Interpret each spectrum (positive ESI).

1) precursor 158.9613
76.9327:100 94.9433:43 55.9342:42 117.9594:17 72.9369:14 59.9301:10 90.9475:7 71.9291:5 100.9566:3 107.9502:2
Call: Likely inorganic or metal-containing ion. Estimated probability 0.80. Observed at 12.1 min.

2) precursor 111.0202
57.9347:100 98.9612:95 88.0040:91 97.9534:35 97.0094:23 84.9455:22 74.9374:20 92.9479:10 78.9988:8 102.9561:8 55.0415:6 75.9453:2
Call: Likely inorganic or metal-containing ion. Estimated probability 0.80. Observed at 12.1 min.

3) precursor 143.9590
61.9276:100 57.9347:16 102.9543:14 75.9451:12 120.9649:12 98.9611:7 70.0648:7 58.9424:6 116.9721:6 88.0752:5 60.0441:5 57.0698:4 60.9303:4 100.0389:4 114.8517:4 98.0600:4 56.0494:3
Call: Likely inorganic or metal-containing ion. Estimated probability 0.80. Observed at 12.2 min.

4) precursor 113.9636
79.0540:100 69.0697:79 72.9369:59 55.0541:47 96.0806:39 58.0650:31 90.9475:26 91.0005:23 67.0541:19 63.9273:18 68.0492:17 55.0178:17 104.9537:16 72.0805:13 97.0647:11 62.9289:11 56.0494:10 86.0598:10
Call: Unassigned. Observed at 12.3 min.

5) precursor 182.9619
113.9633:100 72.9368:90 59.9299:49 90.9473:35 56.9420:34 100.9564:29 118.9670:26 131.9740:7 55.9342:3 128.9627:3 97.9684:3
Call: Likely inorganic or metal-containing ion. Estimated probability 0.80. Observed at 12.1 min.

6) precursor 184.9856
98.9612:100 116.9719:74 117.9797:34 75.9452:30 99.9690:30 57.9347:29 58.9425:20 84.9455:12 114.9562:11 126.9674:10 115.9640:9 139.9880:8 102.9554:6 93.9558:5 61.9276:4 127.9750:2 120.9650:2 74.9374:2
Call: Likely inorganic or metal-containing ion. Estimated probability 0.80. Observed at 12.2 min.

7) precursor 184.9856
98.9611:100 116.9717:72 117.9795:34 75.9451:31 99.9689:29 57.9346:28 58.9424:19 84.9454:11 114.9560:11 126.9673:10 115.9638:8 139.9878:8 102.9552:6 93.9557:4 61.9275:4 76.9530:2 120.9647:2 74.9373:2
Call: Likely inorganic or metal-containing ion. Estimated probability 0.80. Observed at 12.1 min.

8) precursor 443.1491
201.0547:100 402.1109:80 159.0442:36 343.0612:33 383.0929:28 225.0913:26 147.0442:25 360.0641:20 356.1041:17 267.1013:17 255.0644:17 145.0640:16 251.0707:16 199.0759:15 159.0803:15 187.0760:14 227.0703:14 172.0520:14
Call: Ion C27H23O6+, likely [M+H]+ of C27H22O6; structure open. Estimated probability 0.76. Observed at 12.0 min.
Candidates for C27H22O6 [M+H]+, with the chance of each: 0.13 Mulberrofuran H, CC12C=C(c3c(O)cc(-c4cc5ccc(O)cc5o4)cc3O)CC(C1)c1ccc(O)cc1O2; 0.87 not listed
Peak assignments: 356.1041 C23H16O4+•; 267.1013 C17H15O3+; 255.0644 C15H11O4+; 251.0707 C16H11O3+; 227.0703 C14H11O3+; 225.0913 C15H13O2+; 201.0547 C12H9O3+; 199.0759 C13H11O2+; 172.0520 C11H8O2+•; 159.0803 C11H11O+; 159.0442 C10H7O2+; 147.0442 C9H7O2+; 145.0640 C10H9O+

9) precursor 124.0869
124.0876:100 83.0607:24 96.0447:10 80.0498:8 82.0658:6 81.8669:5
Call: By mass alone: 83.0607 C4H7N2+, 80.0498 C5H6N+. Observed at 12.3 min.

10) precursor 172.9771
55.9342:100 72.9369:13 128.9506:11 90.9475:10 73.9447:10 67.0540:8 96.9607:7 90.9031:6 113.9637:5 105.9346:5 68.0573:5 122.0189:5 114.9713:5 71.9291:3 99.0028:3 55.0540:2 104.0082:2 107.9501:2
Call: Likely inorganic or metal-containing ion. Estimated probability 0.80. Observed at 12.1 min.

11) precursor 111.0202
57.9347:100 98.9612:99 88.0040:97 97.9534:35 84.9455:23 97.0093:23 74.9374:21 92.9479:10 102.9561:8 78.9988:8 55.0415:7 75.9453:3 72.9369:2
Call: Likely inorganic or metal-containing ion. Estimated probability 0.80. Observed at 12.2 min.

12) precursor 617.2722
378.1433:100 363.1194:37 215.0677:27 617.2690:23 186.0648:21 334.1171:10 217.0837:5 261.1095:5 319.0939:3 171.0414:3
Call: Ion C34H42NaO9+, likely [M+Na]+ of C34H42O9; structure open. Estimated probability 0.74. Observed at 12.2 min.
Peak assignments: 617.2690 C34H42NaO9+ precursor; 378.1433 C21H23NaO5+•; 363.1194 C20H20NaO5+; 334.1171 C19H19NaO4+•; 261.1095 C13H18NaO4+; 217.0837 C11H14NaO3+; 215.0677 C11H12NaO3+; 186.0648 C10H11NaO2+•

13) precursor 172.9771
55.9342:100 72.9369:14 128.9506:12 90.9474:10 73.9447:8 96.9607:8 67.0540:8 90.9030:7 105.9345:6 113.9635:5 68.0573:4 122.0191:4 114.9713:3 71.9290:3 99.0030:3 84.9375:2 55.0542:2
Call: Likely inorganic or metal-containing ion. Estimated probability 0.80. Observed at 12.1 min.

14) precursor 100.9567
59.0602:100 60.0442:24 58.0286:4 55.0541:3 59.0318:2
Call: Unassigned. Observed at 12.2 min.

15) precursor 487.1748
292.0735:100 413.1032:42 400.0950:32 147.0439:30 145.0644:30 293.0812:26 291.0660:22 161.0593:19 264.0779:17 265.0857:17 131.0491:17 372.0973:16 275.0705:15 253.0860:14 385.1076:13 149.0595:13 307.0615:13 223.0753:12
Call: Unknown. Observed at 12.2 min.

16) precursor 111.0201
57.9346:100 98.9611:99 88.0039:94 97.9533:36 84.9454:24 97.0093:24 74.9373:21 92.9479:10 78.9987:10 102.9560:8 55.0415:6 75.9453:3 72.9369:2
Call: Likely inorganic or metal-containing ion. Estimated probability 0.80. Observed at 12.1 min.

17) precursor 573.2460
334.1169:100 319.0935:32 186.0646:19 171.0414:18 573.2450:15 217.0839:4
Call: Ion formula probably C32H38NaO8+. Estimated probability 0.57. Observed at 12.2 min.
Peak assignments: 573.2450 C32H38NaO8+ precursor; 334.1169 C19H19NaO4+•; 319.0935 C18H16NaO4+; 217.0839 C11H14NaO3+; 186.0646 C10H11NaO2+•; 171.0414 C9H8NaO2+

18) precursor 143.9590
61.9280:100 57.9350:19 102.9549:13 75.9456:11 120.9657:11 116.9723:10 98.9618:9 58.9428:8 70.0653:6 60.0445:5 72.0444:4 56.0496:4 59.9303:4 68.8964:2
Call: Likely inorganic or metal-containing ion. Estimated probability 0.80. Observed at 12.1 min.

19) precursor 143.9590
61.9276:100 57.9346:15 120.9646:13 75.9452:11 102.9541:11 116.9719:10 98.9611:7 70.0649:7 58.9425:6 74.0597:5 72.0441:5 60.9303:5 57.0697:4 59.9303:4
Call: Likely inorganic or metal-containing ion. Estimated probability 0.80. Observed at 12.1 min.

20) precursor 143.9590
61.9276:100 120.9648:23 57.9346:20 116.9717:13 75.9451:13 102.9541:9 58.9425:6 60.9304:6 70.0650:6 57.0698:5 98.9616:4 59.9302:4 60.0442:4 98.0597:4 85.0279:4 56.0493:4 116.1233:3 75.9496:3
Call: Likely inorganic or metal-containing ion. Estimated probability 0.80. Observed at 12.2 min.

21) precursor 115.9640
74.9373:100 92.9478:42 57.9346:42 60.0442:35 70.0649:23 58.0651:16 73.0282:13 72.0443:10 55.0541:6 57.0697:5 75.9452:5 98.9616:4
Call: Reads as nickel adduct ion (NiC2H4NO+). Estimated probability 0.86. Observed at 12.2 min.

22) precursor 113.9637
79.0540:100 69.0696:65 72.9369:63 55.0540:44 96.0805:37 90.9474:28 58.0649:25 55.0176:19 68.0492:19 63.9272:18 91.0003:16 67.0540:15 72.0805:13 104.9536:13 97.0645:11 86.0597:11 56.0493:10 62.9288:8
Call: Unknown. Observed at 12.2 min.

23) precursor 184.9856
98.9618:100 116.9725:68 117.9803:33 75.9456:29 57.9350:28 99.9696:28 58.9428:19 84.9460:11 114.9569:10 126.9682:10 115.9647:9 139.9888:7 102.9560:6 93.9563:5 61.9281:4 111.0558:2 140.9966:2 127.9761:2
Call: Likely inorganic or metal-containing ion. Estimated probability 0.80. Observed at 12.2 min.

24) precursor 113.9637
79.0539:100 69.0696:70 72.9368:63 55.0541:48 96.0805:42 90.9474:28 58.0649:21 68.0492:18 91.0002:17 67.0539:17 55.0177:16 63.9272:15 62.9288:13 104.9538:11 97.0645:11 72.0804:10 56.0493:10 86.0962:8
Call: No annotation. Observed at 12.1 min.

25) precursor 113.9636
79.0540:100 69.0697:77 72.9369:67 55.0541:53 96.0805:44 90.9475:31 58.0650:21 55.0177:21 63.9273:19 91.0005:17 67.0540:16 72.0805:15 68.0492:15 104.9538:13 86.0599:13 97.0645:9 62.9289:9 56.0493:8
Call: Unassigned. Observed at 12.0 min.

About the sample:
Organism or sample type: Piper
Instrument: Orbitrap ID-X
Preparation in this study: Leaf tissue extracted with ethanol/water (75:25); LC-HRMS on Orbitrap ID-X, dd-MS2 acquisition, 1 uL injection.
Study design: Twenty-seven Piper species were profiled by untargeted LC-HRMS to survey their chemistry, especially alkaloids. Leaf extracts were analysed in data-dependent acquisition mode. Each run is a different species.
Sample: method: LC-HRMS Orbitrap ID-X, dd-MS2, 1 uL injection; extract: ethanol/water 75:25; material: leaf
Title: Piper Plants LC-HRMS Screening
MassIVE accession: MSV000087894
